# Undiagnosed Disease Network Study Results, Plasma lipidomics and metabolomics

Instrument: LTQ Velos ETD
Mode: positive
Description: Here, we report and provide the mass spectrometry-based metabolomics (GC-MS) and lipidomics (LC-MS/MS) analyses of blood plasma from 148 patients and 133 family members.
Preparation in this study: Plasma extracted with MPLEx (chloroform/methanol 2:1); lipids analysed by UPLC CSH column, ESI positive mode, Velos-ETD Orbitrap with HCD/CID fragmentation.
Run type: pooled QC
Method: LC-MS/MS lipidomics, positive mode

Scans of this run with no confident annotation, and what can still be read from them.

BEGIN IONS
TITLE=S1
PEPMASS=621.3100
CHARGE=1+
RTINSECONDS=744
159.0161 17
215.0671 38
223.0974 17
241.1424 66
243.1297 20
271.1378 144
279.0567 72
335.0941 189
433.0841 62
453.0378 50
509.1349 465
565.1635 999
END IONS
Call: The ion is C33H51O7P2+. A better scan would help confirm this. Much of the strong signal is not assigned to this ion.

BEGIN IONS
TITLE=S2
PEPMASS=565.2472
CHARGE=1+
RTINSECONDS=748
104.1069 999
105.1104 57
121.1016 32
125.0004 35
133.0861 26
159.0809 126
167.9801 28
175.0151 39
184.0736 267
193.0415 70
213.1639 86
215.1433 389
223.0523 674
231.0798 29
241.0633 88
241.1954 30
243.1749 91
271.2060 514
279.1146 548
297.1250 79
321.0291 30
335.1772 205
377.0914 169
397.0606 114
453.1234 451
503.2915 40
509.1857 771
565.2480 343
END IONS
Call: Ion formula probably C29H43O7P2+. Estimated probability 0.58.
Peak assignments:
159.0809: C11H11O+
184.0736: C9H12O4+•
213.1639: C16H21+
215.1433: C15H19O+
223.0523: C11H12O3P+
241.0633: C11H14O4P+
243.1749: C17H23O+
271.2060: C19H27O+
279.1146: C15H20O3P+
297.1250: C15H22O4P+
335.1772: C19H28O3P+
377.0914: C15H23O7P2+ loss of C14H20
397.0606: C17H19O7P2+ loss of C12H24
453.1234: C21H27O7P2+ loss of C8H16
509.1857: C25H35O7P2+ loss of C4H8
565.2480: C29H43O7P2+ precursor

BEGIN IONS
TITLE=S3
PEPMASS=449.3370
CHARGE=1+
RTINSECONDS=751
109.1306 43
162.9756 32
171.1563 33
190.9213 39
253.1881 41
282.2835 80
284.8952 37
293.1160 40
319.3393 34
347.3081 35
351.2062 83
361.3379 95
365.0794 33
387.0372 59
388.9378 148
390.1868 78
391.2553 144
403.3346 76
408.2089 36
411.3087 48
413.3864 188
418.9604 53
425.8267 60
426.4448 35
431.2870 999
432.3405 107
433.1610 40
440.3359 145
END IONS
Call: Ion formula probably C26H45N2O4+. A better scan would help confirm this. Much of the strong signal is not assigned to this ion.

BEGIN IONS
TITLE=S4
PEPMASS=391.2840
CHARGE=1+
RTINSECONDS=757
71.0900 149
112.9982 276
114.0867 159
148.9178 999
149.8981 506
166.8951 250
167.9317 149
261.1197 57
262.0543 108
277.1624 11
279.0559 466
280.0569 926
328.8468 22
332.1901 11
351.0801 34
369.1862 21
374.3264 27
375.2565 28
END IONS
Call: Ion formula probably C24H39O4+. A better scan would help confirm this. Much of the strong signal is not assigned to this ion.

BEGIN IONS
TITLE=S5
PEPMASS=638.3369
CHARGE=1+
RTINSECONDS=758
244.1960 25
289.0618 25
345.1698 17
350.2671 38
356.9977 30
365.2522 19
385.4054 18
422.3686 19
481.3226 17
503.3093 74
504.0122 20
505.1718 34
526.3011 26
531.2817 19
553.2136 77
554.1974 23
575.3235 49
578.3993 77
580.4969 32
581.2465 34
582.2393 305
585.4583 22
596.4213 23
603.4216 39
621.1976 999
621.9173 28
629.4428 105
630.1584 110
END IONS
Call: Ion formula probably C33H54NO7P2+. This ion alone may not settle the call. Much of the strong signal is not assigned to this ion.

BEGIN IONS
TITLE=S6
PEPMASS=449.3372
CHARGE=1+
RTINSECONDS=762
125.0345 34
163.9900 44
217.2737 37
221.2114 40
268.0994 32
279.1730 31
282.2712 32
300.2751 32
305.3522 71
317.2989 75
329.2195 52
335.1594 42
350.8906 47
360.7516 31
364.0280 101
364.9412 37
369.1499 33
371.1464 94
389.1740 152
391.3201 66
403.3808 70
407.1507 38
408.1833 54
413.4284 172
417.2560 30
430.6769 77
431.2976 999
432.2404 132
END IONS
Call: Ion formula probably C26H45N2O4+. A better scan would help confirm this. Much of the strong signal is not assigned to this ion.

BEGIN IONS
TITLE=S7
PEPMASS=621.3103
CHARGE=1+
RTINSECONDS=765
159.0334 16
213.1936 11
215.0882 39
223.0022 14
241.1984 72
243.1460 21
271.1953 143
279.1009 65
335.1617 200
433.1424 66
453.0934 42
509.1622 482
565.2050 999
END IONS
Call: The ion is C33H51O7P2+. A better scan would help confirm this. Much of the strong signal is not assigned to this ion.

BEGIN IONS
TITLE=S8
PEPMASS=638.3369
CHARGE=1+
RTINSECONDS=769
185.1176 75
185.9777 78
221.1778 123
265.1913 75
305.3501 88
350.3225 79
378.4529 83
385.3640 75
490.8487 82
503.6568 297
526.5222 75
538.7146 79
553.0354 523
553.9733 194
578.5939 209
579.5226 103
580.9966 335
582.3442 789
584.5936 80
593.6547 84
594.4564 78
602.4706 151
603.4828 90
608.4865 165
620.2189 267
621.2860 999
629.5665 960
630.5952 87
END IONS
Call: Ion formula probably C33H54NO7P2+. This ion alone may not settle the call. Much of the strong signal is not assigned to this ion.

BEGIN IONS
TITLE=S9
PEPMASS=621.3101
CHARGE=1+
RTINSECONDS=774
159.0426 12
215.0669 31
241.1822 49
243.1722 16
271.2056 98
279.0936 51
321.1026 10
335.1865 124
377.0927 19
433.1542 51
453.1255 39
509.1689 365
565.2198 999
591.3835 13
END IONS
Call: The ion is C33H51O7P2+. A better scan would help confirm this. Much of the strong signal is not assigned to this ion.

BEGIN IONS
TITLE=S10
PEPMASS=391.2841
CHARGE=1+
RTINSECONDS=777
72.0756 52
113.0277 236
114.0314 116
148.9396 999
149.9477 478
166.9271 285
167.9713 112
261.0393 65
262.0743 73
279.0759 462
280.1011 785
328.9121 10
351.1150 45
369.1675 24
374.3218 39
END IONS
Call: Ion formula probably C24H39O4+. A better scan would help confirm this. Much of the strong signal is not assigned to this ion.

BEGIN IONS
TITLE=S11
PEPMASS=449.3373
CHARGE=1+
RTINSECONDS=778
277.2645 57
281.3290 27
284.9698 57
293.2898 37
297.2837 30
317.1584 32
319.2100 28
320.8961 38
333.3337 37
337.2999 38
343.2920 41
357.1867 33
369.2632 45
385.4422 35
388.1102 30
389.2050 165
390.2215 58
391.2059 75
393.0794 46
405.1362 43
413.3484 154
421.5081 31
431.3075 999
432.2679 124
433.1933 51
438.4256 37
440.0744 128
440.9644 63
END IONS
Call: Ion formula probably C26H45N2O4+. A better scan would help confirm this. Much of the strong signal is not assigned to this ion.

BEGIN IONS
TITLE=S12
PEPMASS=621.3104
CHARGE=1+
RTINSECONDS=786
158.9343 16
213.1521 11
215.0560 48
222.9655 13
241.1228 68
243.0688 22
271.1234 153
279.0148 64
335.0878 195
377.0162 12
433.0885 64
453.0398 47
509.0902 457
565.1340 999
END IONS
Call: The ion is C33H51O7P2+. A better scan would help confirm this. Much of the strong signal is not assigned to this ion.

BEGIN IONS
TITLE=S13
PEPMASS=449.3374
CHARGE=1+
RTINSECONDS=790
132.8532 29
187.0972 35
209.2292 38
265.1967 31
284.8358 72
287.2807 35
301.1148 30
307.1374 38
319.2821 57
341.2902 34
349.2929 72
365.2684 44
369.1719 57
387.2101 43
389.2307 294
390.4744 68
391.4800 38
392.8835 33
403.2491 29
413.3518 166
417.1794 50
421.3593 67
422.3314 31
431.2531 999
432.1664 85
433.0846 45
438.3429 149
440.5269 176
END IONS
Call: Ion formula probably C26H45N2O4+. A better scan would help confirm this. Much of the strong signal is not assigned to this ion.

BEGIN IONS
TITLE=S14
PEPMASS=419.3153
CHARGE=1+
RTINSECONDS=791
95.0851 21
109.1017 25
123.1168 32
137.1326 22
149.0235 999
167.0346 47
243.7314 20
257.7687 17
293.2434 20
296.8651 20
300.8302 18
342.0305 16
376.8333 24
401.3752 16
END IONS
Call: Tentatively Diisononyl phthalate, CC(C)CCCCCCOC(=O)c1ccccc1C(=O)OCCCCCCC(C)C or a related isomer (C26H42O4, [M+H]+). Likely class: Benzene and substituted derivatives. Estimated probability 0.51.
Chance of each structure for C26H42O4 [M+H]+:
Diisononyl phthalate, CC(C)CCCCCCOC(=O)c1ccccc1C(=O)OCCCCCCC(C)C: 51%
2-(16-methylheptadecoxycarbonyl)benzoic acid, CC(C)CCCCCCCCCCCCCCCOC(=O)c1ccccc1C(=O)O: 5%
Octyl decyl phthalate, CCCCCCCCCCOC(=O)c1ccccc1C(=O)OCCCCCCCC: 3%
not listed: 41%
Peak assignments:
149.0235: C8H5O3+
167.0346: C8H7O4+

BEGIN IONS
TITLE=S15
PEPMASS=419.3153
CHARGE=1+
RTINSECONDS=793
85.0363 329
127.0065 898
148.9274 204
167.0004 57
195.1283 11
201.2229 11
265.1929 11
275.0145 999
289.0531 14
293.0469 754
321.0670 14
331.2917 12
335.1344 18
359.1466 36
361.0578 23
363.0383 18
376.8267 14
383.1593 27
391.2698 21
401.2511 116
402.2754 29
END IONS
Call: The ion is C26H43O4+. A better scan would help confirm this. Much of the strong signal is not assigned to this ion.

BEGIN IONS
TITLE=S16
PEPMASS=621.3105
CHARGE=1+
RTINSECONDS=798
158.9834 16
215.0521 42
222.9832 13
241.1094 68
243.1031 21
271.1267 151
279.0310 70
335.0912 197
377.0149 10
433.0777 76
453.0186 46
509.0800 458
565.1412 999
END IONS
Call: The ion is C33H51O7P2+. A better scan would help confirm this. Much of the strong signal is not assigned to this ion.

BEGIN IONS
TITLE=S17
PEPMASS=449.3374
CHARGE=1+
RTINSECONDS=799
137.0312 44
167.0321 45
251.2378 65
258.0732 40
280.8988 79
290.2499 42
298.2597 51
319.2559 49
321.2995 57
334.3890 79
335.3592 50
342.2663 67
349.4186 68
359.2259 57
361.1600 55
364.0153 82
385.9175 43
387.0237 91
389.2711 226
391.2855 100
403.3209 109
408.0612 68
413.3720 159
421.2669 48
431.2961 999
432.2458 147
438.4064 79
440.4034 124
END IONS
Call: Ion formula probably C26H45N2O4+. A better scan would help confirm this. Much of the strong signal is not assigned to this ion.

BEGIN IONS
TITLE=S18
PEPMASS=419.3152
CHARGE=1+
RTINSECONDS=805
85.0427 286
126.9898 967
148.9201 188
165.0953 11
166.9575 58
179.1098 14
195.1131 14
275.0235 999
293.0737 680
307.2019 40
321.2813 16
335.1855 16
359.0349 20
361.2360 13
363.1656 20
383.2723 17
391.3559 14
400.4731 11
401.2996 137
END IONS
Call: The ion is C26H43O4+. A better scan would help confirm this. Much of the strong signal is not assigned to this ion.

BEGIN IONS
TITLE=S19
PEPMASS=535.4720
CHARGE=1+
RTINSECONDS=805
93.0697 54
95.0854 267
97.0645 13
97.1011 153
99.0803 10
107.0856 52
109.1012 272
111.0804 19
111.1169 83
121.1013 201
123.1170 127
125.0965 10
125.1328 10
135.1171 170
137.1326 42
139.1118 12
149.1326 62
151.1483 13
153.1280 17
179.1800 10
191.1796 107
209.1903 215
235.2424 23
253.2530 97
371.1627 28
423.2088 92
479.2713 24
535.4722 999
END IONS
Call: Ion formula probably C34H63O4+.
Peak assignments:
93.0697: C7H9+
95.0854: C7H11+
97.0645: C6H9O+
97.1011: C7H13+
107.0856: C8H11+
109.1012: C8H13+
111.0804: C7H11O+
111.1169: C8H15+
121.1013: C9H13+
123.1170: C9H15+
135.1171: C10H15+
137.1326: C10H17+
139.1118: C9H15O+
149.1326: C11H17+
151.1483: C11H19+
153.1280: C10H17O+
191.1796: C14H23+
209.1903: C14H25O+
235.2424: C17H31+
253.2530: C17H33O+
535.4722: C34H63O4+ precursor
